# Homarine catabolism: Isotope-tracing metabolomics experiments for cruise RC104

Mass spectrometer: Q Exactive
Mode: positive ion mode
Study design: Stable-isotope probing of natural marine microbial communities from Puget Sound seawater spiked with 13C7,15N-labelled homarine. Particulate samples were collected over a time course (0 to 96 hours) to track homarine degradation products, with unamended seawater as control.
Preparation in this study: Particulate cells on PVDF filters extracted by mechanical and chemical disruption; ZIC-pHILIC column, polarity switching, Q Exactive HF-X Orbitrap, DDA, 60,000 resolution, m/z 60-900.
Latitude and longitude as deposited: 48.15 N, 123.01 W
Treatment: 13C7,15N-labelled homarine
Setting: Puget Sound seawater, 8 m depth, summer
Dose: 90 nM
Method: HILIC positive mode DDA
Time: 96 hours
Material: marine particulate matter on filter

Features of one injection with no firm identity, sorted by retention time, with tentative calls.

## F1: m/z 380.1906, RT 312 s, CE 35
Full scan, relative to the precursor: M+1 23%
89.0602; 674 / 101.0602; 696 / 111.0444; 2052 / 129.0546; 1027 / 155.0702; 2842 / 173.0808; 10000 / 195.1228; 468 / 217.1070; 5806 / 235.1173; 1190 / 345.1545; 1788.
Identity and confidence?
[M+NH4]+ of C16H26O9; best candidate, uncertain: O=C(O)CCCCC(=O)OCCOCCOC(=O)CCCCC(=O)O. Class: Carboxylic acids and derivatives.
Peaks: 89.0602 C4H9O2+ | 101.0602 C5H9O2+ | 111.0444 C6H7O2+ | 129.0546 C6H9O3+ | 155.0702 C8H11O3+ | 173.0808 C8H13O4+ | 195.1228 C8H19O5+ (loss of C8H11NO4) | 217.1070 C10H17O5+ (loss of C6H13NO4) | 235.1173 C10H19O6+ (loss of C6H11NO3) | 345.1545 C16H25O8+ (loss of H2O + NH3)
Possible structures for C16H26O9 [M+NH4]+ (probability): O=C(O)CCCCC(=O)OCCOCCOC(=O)CCCCC(=O)O (55%) | not listed (45%)

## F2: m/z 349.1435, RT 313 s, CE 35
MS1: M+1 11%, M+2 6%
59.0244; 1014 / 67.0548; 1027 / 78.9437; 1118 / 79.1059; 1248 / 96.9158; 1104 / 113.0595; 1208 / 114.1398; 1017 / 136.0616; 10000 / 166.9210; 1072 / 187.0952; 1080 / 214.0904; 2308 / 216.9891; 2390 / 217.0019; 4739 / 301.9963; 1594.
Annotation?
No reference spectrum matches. No confident formula. Low-mass fragments fit 136.0616 C5H6N5+, 113.0595 C6H9O2+, 67.0548 C5H7+.

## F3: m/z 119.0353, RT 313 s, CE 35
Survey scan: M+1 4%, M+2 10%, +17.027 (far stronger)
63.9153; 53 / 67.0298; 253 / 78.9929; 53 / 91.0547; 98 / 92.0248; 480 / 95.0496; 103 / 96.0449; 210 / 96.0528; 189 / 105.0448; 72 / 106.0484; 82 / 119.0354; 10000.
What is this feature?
Best ion formula, uncertain: C5H3N4+. This ion alone may not settle the call.

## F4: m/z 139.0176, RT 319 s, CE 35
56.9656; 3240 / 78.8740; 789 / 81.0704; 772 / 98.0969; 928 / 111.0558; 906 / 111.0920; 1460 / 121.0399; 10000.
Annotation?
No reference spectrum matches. No confident formula. The spectrum may be mixed.

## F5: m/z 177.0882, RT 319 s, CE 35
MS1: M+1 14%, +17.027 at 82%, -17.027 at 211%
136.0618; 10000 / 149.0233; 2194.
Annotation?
Best ion formula, uncertain: C7H9N6+.
Peaks: 136.0618 C5H6N5+ (loss of C2H3N)

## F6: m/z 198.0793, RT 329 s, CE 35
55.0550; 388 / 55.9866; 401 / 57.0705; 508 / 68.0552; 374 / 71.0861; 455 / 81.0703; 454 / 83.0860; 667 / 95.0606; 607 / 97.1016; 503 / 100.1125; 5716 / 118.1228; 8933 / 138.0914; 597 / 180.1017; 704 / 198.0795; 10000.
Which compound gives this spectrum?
Best ion formula, uncertain: C6H16NO4S+. The spectrum may be mixed.
Peaks: 55.0550 C4H7+ (loss of C2H9NO4S) | 57.0705 C4H9+ (loss of C2H7NO4S) | 71.0861 C5H11+ (loss of CH5NO4S) | 81.0703 C6H9+ (loss of H7NO4S) | 83.0860 C6H11+ (loss of H5NO4S) | 100.1125 C6H14N+ (loss of H2O4S) | 118.1228 C6H16NO+ (loss of SO3) | 198.0795 precursor
Possible structures for C6H16NO4S [M]+ (probability): CC(C[N+](C)(C)C)OS(=O)(=O)O (in silico) (21%) | not listed (79%)

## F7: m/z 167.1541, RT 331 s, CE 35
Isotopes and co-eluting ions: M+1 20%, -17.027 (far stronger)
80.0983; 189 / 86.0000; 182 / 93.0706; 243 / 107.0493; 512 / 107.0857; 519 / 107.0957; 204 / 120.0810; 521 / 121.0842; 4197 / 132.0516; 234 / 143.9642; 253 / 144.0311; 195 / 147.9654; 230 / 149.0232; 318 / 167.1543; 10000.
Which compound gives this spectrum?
Best ion formula, uncertain: C10H19N2+.

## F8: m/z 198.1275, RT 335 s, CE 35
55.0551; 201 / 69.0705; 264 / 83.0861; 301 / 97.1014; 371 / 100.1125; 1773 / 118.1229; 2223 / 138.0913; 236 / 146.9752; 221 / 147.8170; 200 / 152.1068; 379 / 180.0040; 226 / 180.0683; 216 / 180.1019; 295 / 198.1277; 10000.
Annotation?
Ion formula C14H16N+; adduct and structure open. The spectrum may be mixed.
